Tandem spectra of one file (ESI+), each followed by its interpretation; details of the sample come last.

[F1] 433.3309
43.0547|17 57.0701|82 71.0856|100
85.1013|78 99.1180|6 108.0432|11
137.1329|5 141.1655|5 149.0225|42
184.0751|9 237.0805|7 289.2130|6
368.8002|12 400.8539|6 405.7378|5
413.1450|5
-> Ion C27H45O4+, likely [M+H]+ of C27H44O4; structure open. Likely class: Benzene and substituted derivatives.
Ranked candidates for C27H44O4 [M+H]+: 0.14 CC(C)CCCCCCCOC(=O)c1ccccc1C(=O)OCCCCCCC(C)C; 0.09 2-O-decyl 1-O-nonyl benzene-1,2-dicarboxylate, CCCCCCCCCCOC(=O)c1ccccc1C(=O)OCCCCCCCCC; 0.77 other
Annotated peaks: 43.0547 = C3H7+; 57.0701 = C4H9+; 71.0856 = C5H11+; 85.1013 = C6H13+; 137.1329 = C10H17+; 149.0225 = C8H5O3+

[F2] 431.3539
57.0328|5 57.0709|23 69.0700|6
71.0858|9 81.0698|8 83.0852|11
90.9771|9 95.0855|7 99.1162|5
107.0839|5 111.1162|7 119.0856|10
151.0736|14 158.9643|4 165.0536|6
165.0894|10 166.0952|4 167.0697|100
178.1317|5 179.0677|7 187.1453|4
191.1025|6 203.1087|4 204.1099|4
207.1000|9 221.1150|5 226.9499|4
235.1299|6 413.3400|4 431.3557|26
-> Ion C28H47O3+, likely [M+H]+ of C28H46O3; structure open.
Ranked candidates for C28H46O3 [M+H]+: 0.25 CC(=CCC1=C(O)C(C)=C(C)C(=O)C1=O)CCCC(C)CCCC(C)CCCC(C)C; 0.19 CC1=C(C)C2=C(CCC(C)(CCCC(C)CCCC(C)CCCC(C)C)O2)C(=O)C1=O; 0.03 2-hexadecyl-2,7,8-trimethyl-3,4-dihydrochromene-5,6-dione, CCCCCCCCCCCCCCCCC1(C)CCC2=C(O1)C(C)=C(C)C(=O)C2=O; 0.53 other
Annotated peaks: 57.0328 = C3H5O+; 69.0700 = C5H9+; 71.0858 = C5H11+; 81.0698 = C6H9+; 83.0852 = C6H11+; 95.0855 = C7H11+; 99.1162 = C7H15+; 111.1162 = C8H15+; 119.0856 = C9H11+; 165.0536 = C9H9O3+; 167.0697 = C9H11O3+; 207.1000 = C12H15O3+; 413.3400 = C28H45O2+ (loss of H2O); 431.3557 = C28H47O3+ (precursor)

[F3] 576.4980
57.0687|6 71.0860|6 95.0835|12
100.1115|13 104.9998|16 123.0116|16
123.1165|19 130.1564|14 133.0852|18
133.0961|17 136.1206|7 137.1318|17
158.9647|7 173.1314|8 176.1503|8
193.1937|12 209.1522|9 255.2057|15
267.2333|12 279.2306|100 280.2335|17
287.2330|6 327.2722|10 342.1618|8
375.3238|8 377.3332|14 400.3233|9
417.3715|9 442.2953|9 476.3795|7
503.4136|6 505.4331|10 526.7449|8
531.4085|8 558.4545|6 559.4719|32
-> Best ion formula, uncertain: C36H66NO4+.
Annotated peaks: 71.0860 = C5H11+; 100.1115 = C6H14N+; 123.1165 = C9H15+; 137.1318 = C10H17+; 173.1314 = C13H17+; 193.1937 = C14H25+; 209.1522 = C13H21O2+; 279.2306 = C18H31O2+; 375.3238 = C25H43O2+; 417.3715 = C28H49O2+; 559.4719 = C36H63O4+ (loss of NH3)

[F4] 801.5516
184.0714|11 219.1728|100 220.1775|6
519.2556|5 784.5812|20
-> Best ion formula, uncertain: C48H73N4O6+.
Ranked candidates for C48H69N3O6 [M+NH4]+: 0.30 Irganox 3114, CC(C)(C)c1cc(Cn2c(=O)n(Cc3cc(C(C)(C)C)c(O)c(C(C)(C)C)c3)c(=O)n(Cc3cc(C(C)(C)C)c(O)c(C(C)(C)C)c3)c2=O)cc(C(C)(C)C)c1O; 0.70 other
Annotated peaks: 184.0714 = C7H10N3O3+; 219.1728 = C15H23O+; 519.2556 = C29H35N4O5+

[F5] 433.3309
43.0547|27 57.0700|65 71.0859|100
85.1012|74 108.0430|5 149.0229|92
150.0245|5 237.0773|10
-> Ion C27H45O4+, likely [M+H]+ of C27H44O4; structure open. Likely class: Benzene and substituted derivatives.
Ranked candidates for C27H44O4 [M+H]+: 0.14 CC(C)CCCCCCCOC(=O)c1ccccc1C(=O)OCCCCCCC(C)C; 0.09 2-O-decyl 1-O-nonyl benzene-1,2-dicarboxylate, CCCCCCCCCCOC(=O)c1ccccc1C(=O)OCCCCCCCCC; 0.77 other
Annotated peaks: 43.0547 = C3H7+; 57.0700 = C4H9+; 71.0859 = C5H11+; 85.1012 = C6H13+; 149.0229 = C8H5O3+

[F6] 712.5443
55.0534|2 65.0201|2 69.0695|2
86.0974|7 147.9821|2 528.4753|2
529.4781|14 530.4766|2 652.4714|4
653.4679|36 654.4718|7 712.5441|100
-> Precursor loses C3H9N to 653.4679. By mass alone: 69.0695 C5H9+.

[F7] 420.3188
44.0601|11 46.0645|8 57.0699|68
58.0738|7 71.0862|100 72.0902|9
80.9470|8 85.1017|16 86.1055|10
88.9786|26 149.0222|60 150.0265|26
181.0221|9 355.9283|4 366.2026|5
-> By mass alone: 85.1017 C6H13+, 71.0862 C5H11+, 57.0699 C4H9+, 46.0645 C2H8N+.

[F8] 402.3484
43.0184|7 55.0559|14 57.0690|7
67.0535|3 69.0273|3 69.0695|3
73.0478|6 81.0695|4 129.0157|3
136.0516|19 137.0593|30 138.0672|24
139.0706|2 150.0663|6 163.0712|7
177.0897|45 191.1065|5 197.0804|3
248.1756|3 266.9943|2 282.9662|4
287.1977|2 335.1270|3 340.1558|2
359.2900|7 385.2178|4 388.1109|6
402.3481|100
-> By mass alone: 81.0695 C6H9+, 69.0695 C5H9+, 67.0535 C5H7+, 57.0690 C4H9+, 43.0184 C2H3O+.

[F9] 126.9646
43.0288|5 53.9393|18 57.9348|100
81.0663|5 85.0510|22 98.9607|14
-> Likely inorganic or metal-containing ion.

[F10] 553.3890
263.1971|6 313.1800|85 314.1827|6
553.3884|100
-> Ion C30H58NaO5S+, likely [M+Na]+ of C30H58O5S; structure open.
Ranked candidates for C30H58O5S [M+Na]+: 0.37 Didodecyl 3,3'-sulphinylbispropionate, CCCCCCCCCCCCOC(=O)CC[S+]([O-])CCC(=O)OCCCCCCCCCCCC; 0.63 other
Annotated peaks: 263.1971 = C15H28NaO2+; 313.1800 = C15H30NaO3S+; 553.3884 = C30H58NaO5S+ (precursor)

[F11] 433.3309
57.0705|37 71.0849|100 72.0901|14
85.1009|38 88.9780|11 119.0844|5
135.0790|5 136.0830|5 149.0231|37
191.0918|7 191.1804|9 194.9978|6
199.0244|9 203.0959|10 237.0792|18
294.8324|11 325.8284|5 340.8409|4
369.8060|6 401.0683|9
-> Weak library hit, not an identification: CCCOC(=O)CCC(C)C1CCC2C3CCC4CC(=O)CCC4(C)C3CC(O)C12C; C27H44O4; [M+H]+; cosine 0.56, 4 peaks. By mass alone: 85.1009 C6H13+, 71.0849 C5H11+, 57.0705 C4H9+.

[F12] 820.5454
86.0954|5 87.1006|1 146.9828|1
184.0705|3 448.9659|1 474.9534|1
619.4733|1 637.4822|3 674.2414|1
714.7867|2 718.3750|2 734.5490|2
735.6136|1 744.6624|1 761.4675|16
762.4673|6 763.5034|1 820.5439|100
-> Ion C44H80NNaO9P+, likely [M+Na]+ of C44H80NO9P; structure open. Likely class: Glycerophospholipids.
Annotated peaks: 86.0954 = C5H12N+; 146.9828 = C4H4O4P+; 761.4675 = C41H71NaO9P+ (loss of C3H9N); 762.4673 = C40H70NNaO9P+ (loss of C4H10); 820.5439 = C44H80NNaO9P+ (precursor)

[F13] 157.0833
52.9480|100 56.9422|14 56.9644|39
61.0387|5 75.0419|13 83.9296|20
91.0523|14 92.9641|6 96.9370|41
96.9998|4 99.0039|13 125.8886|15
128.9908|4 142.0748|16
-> Likely inorganic or metal-containing ion. This scan alone may not settle the call.

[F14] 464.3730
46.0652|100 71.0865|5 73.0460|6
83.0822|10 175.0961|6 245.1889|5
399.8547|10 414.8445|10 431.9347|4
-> Best ion formula, uncertain: C28H50NO4+.
Annotated peaks: 46.0652 = C2H8N+; 175.0961 = C8H15O4+; 245.1889 = C17H25O+

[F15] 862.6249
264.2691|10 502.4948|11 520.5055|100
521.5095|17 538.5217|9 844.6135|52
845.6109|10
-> A weak lead: Hex2Cer 34:1;O2, C46H87NO13, [M+H]+.
Annotated peaks: 264.2691 = C18H34N+; 502.4948 = C34H64NO+; 520.5055 = C34H66NO2+; 844.6135 = C46H86NO12+ (loss of H2O)

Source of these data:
Source: Homo sapiens
Acquired on: 6545 Q-TOF LC/MS
Study: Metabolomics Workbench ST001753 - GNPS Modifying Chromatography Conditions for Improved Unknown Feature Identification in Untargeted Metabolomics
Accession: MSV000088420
